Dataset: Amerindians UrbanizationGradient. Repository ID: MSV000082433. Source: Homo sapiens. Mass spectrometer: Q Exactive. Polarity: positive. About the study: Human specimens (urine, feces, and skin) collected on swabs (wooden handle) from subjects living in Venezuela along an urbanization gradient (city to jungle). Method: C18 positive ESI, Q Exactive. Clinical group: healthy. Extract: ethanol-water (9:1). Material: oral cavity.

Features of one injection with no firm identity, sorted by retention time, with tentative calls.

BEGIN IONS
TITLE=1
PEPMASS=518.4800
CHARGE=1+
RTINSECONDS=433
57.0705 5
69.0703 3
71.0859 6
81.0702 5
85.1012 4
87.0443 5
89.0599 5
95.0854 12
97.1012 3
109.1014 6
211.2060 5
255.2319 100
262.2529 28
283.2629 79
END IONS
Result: Small ions: 109.1014 C8H13+, 95.0854 C7H11+, 89.0599 C4H9O2+, 87.0443 C4H7O2+, 81.0702 C6H9+, 71.0859 C5H11+, 57.0705 C4H9+. Ranked ion formulas (unconfirmed): C30H64NO5+ (95% of fragment height).

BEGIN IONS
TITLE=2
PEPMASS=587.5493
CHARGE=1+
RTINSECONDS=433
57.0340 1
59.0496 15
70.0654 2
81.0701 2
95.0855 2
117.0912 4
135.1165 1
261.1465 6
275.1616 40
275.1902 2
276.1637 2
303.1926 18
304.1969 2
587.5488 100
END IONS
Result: Ion formula probably C36H72N2NaO2+. Another ion of the same compound would help confirm this.

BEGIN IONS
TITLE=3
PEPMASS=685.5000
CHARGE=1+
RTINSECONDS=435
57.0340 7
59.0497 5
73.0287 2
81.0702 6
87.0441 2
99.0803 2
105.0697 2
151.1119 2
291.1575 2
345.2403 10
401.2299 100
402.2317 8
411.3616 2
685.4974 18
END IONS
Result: Small ions: 81.0702 C6H9+, 59.0497 C3H7O+, 57.0340 C3H5O+.

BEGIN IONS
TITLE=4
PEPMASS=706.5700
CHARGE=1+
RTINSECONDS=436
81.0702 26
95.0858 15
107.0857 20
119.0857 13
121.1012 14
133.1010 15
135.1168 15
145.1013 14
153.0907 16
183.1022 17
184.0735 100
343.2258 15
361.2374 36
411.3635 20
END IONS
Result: Small ions: 145.1013 C11H13+, 135.1168 C10H15+, 119.0857 C9H11+, 107.0857 C8H11+, 95.0858 C7H11+, 81.0702 C6H9+.

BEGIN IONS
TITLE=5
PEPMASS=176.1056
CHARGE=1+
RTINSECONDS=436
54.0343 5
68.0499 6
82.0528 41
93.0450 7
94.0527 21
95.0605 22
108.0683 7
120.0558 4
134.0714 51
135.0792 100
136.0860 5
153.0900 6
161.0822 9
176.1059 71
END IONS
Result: Small ions: 161.0822 C8H9N4+, 134.0714 C7H8N3+, 68.0499 C4H6N+.

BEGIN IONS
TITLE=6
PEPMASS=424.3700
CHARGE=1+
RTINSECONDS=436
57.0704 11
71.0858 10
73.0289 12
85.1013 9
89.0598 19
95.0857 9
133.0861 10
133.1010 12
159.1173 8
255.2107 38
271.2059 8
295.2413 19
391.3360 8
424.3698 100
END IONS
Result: Small ions: 159.1173 C12H15+, 95.0857 C7H11+, 89.0598 C4H9O2+, 85.1013 C6H13+, 73.0289 C3H5O2+, 71.0858 C5H11+, 57.0704 C4H9+. Possible markers: 89.0598 (polyethylene glycol unit).

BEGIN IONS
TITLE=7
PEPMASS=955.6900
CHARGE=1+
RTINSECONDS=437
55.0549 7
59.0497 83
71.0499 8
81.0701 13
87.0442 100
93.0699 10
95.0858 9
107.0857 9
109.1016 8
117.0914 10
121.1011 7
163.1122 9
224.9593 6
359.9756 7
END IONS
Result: Small ions: 163.1122 C11H15O+, 117.0914 C6H13O2+, 109.1016 C8H13+, 107.0857 C8H11+, 95.0858 C7H11+, 93.0699 C7H9+, 87.0442 C4H7O2+, 81.0701 C6H9+, 71.0499 C4H7O+, 59.0497 C3H7O+, 55.0549 C4H7+.

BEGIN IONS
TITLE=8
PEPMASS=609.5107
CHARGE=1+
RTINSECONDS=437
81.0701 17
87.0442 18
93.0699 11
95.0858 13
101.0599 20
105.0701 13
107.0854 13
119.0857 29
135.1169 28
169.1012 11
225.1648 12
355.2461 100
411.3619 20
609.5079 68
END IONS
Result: Small ions: 169.1012 C13H13+, 135.1169 C10H15+, 119.0857 C9H11+, 107.0854 C8H11+, 105.0701 C8H9+, 101.0599 C5H9O2+, 95.0858 C7H11+, 93.0699 C7H9+, 87.0442 C4H7O2+, 81.0701 C6H9+.

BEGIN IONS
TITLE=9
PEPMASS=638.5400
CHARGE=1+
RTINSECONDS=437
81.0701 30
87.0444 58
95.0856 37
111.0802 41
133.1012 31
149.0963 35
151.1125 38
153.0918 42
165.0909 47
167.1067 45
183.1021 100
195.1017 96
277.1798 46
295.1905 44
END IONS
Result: Small ions: 153.0918 C9H13O2+, 151.1125 C10H15O+, 149.0963 C10H13O+, 95.0856 C7H11+, 87.0444 C4H7O2+, 81.0701 C6H9+.

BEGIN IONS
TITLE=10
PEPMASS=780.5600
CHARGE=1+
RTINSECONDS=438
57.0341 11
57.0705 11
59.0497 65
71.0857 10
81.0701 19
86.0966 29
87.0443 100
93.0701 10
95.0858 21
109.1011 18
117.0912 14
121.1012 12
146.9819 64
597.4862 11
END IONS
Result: Small ions: 117.0912 C6H13O2+, 109.1011 C8H13+, 95.0858 C7H11+, 93.0701 C7H9+, 87.0443 C4H7O2+, 86.0966 C5H12N+, 81.0701 C6H9+, 71.0857 C5H11+, 59.0497 C3H7O+, 57.0705 C4H9+, 57.0341 C3H5O+.

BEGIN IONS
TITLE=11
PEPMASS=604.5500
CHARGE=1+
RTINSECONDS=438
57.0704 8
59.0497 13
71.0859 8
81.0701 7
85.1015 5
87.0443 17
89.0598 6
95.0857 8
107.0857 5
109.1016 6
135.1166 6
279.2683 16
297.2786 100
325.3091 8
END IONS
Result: Ranked ion formulas (unconfirmed): C35H74NO6+ (96% of fragment height). If right, neutral C35H70O6, [M+NH4]+. Assuming C35H74NO6+: fragments: 325.3091 C21H41O2+, 297.2786 C19H37O2+, 279.2683 C19H35O+, 135.1166 C10H15+, 109.1016 C8H13+, 107.0857 C8H11+, 95.0857 C7H11+, 87.0443 C4H7O2+, 85.1015 C6H13+, 81.0701 C6H9+, 71.0859 C5H11+, 59.0497 C3H7O+, 57.0704 C4H9+.

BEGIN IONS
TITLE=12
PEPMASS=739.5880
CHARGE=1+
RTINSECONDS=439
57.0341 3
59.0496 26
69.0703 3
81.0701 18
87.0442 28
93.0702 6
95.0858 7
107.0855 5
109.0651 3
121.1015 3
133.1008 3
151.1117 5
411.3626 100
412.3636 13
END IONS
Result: Ranked ion formulas (unconfirmed): C47H79O6+ (94% of fragment height). If right, neutral C47H78O6, [M+H]+. Assuming C47H79O6+: peaks explained: 411.3626 C29H47O+, 151.1117 C10H15O+, 107.0855 C8H11+, 95.0858 C7H11+, 93.0702 C7H9+, 87.0442 C4H7O2+, 81.0701 C6H9+, 59.0496 C3H7O+.

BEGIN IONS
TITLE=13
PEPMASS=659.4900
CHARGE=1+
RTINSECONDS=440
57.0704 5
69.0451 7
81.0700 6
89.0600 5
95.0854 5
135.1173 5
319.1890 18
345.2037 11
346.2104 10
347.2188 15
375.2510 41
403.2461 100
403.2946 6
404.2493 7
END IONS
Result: Small ions: 81.0700 C6H9+, 69.0451 C3H5N2+.

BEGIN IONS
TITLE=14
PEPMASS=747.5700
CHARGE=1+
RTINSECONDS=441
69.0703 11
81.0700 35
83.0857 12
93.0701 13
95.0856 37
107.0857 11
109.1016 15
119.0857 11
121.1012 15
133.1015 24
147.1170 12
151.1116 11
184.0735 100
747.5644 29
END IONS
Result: Small ions: 147.1170 C11H15+, 119.0857 C9H11+, 109.1016 C8H13+, 107.0857 C8H11+, 95.0856 C7H11+, 93.0701 C7H9+, 83.0857 C6H11+, 81.0700 C6H9+, 69.0703 C5H9+.

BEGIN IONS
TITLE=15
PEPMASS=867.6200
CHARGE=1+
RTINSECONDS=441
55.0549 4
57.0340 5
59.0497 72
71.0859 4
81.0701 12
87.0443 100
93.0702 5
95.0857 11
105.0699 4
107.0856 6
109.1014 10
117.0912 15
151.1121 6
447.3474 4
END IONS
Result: Small ions: 151.1121 C10H15O+, 117.0912 C6H13O2+, 109.1014 C8H13+, 107.0856 C8H11+, 95.0857 C7H11+, 93.0702 C7H9+, 87.0443 C4H7O2+, 81.0701 C6H9+, 59.0497 C3H7O+, 57.0340 C3H5O+.

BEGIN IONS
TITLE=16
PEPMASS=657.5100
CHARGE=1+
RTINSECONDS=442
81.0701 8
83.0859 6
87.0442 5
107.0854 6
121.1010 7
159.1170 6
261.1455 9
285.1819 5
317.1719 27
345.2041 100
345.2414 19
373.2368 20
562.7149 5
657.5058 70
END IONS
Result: Small ions: 159.1170 C12H15+, 107.0854 C8H11+, 87.0442 C4H7O2+, 83.0859 C6H11+, 81.0701 C6H9+.

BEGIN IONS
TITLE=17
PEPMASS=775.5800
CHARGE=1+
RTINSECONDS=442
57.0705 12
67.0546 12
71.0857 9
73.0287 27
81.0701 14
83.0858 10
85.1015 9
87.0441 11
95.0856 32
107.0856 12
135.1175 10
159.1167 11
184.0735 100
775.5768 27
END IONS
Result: Small ions: 159.1167 C12H15+, 135.1175 C10H15+, 107.0856 C8H11+, 95.0856 C7H11+, 87.0441 C4H7O2+, 85.1015 C6H13+, 83.0858 C6H11+, 81.0701 C6H9+, 73.0287 C3H5O2+, 71.0857 C5H11+, 67.0546 C5H7+, 57.0705 C4H9+.

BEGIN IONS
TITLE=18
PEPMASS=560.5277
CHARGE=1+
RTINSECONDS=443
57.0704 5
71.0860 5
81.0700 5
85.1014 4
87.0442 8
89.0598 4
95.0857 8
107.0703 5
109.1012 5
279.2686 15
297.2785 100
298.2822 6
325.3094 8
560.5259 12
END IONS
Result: Small ions: 107.0703 C4H11O3+, 95.0857 C7H11+, 87.0442 C4H7O2+, 71.0860 C5H11+, 57.0704 C4H9+.

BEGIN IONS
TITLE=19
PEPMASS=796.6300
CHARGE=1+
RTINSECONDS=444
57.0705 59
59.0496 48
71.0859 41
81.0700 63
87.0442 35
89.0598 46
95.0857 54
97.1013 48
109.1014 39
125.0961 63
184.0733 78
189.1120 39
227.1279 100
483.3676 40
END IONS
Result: Small ions: 109.1014 C8H13+, 97.1013 C7H13+, 95.0857 C7H11+, 89.0598 C4H9O2+, 87.0442 C4H7O2+, 81.0700 C6H9+, 71.0859 C5H11+, 59.0496 C3H7O+, 57.0705 C4H9+. Possible markers: 89.0598 (polyethylene glycol unit).

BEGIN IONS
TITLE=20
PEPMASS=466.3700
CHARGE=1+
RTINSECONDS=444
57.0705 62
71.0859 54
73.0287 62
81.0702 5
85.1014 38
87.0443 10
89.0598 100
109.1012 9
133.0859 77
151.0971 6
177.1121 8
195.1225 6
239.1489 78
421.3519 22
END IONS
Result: Small ions: 109.1012 C8H13+, 89.0598 C4H9O2+, 87.0443 C4H7O2+, 85.1014 C6H13+, 81.0702 C6H9+, 73.0287 C3H5O2+, 71.0859 C5H11+, 57.0705 C4H9+. Possible markers: 89.0598 (polyethylene glycol unit).

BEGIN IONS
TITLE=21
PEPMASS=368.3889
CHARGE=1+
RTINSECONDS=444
57.0704 5 C4H9+
69.0701 2 C5H9+
71.0858 3 C5H11+
81.0699 3 C6H9+
83.0857 5 C6H11+
88.0758 5 C4H10NO+
95.0856 7 C7H11+
97.1012 3 C7H13+
109.1012 6 C8H13+
123.1166 5 C9H15+
135.1167 9 C10H15+
147.1167 7
161.1324 7
368.3882 100 C24H50NO+ (precursor)
END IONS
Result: Tentatively tetracosanamide, CCCCCCCCCCCCCCCCCCCCCCCC(N)=O or a related isomer (C24H49NO, [M+H]+). This scan alone may not settle the call.
Candidates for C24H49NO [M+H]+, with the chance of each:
tetracosanamide, CCCCCCCCCCCCCCCCCCCCCCCC(N)=O: 0.34
something else: 0.66

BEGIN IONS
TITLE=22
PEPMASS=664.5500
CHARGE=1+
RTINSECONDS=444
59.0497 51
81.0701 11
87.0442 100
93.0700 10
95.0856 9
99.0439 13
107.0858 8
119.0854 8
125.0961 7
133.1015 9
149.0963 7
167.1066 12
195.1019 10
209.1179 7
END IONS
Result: Ranked ion formulas (unconfirmed): C40H74NO6+ (100% of fragment height). If right, neutral C40H70O6, [M+NH4]+. Assuming C40H74NO6+: fragment formulas: 209.1179 C12H17O3+, 195.1019 C11H15O3+, 167.1066 C10H15O2+, 149.0963 C10H13O+, 119.0854 C9H11+, 107.0858 C8H11+, 99.0439 C5H7O2+, 95.0856 C7H11+, 93.0700 C7H9+, 87.0442 C4H7O2+, 81.0701 C6H9+, 59.0497 C3H7O+.

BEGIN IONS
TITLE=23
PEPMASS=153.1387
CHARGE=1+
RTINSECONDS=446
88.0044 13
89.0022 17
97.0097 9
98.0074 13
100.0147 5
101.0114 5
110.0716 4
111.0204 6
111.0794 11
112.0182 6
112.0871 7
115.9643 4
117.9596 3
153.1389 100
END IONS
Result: The ion is C9H17N2+. This scan alone may not settle the call.

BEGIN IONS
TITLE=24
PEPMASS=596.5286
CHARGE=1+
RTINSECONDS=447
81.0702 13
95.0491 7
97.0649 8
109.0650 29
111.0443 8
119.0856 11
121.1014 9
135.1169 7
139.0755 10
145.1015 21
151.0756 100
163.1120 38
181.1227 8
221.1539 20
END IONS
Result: Small ions: 163.1120 C11H15O+, 145.1015 C11H13+, 135.1169 C10H15+, 119.0856 C9H11+, 111.0443 C6H7O2+, 109.0650 C7H9O+, 97.0649 C6H9O+, 81.0702 C6H9+.

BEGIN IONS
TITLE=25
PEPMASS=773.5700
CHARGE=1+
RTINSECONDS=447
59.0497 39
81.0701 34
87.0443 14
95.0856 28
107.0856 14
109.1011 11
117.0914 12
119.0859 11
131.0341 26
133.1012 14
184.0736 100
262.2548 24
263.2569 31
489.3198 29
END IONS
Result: Small ions: 119.0859 C9H11+, 117.0914 C6H13O2+, 109.1011 C8H13+, 107.0856 C8H11+, 95.0856 C7H11+, 87.0443 C4H7O2+, 81.0701 C6H9+, 59.0497 C3H7O+.

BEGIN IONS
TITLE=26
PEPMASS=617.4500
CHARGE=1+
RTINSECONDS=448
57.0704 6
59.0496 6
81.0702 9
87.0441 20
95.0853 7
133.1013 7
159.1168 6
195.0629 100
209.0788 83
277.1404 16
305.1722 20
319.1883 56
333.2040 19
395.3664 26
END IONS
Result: Small ions: 159.1168 C12H15+, 95.0853 C7H11+, 87.0441 C4H7O2+, 81.0702 C6H9+, 59.0496 C3H7O+, 57.0704 C4H9+.

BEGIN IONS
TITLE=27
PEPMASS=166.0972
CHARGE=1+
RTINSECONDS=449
59.0610 4
83.0606 16 C4H7N2+
84.9460 2
102.9566 2
107.0607 6 C6H7N2+
122.0714 35 C6H8N3+
123.0915 2
124.0871 100 C6H10N3+
125.0714 7 C6H9N2O+
125.0823 55
125.9726 2
138.1027 4 C7H12N3+
148.0866 7 C8H10N3+
166.0976 40 C8H12N3O+ (precursor)
END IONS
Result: Likely formula C8H11N3O ([M+H]+, ion C8H12N3O+).
Candidates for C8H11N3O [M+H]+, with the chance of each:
N-[(2-methylpyrimidin-4-yl)methyl]acetamide, CC(=O)NCc1ccnc(C)n1: 0.05
CC(=O)Cc1cnc(C)nc1N (in silico): 0.05
Cc1ncc(CCC=O)c(N)n1 (in silico): 0.03
something else: 0.87

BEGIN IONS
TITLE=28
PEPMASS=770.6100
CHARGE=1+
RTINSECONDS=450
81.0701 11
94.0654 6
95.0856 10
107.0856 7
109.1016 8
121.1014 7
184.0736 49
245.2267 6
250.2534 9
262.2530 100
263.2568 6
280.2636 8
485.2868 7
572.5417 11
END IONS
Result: Small ions: 109.1016 C8H13+, 107.0856 C8H11+, 95.0856 C7H11+, 94.0654 C6H8N+, 81.0701 C6H9+.

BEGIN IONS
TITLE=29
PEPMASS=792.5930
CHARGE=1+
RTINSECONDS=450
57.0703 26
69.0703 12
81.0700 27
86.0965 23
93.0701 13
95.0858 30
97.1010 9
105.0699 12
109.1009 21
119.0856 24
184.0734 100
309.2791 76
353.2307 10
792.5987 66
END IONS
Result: Small ions: 119.0856 C9H11+, 109.1009 C8H13+, 105.0699 C8H9+, 97.1010 C7H13+, 95.0858 C7H11+, 93.0701 C7H9+, 86.0965 C5H12N+, 81.0700 C6H9+, 69.0703 C5H9+, 57.0703 C4H9+.
